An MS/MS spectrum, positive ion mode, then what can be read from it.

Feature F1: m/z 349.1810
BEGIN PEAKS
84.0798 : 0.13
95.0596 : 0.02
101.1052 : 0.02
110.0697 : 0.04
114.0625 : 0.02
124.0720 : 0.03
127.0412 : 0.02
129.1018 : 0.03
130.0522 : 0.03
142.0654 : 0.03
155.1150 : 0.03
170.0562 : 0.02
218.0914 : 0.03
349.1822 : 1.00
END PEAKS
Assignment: Low-mass fragments fit 129.1018 C6H13N2O+, 110.0697 C5H8N3+, 95.0596 C5H7N2+, 84.0798 C5H10N+. Possible markers: 110.0697 (histidine immonium), 84.0798 (lysine or pipecolate immonium). No formula scored well. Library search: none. Eluted at 2.6 min.

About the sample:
Source: Mus musculus
Acquired on: maXis
Material: feces
Genotype: TH-Cre
Treatment: activating DREADD virus with C21
Time: day 9 of C21
Repository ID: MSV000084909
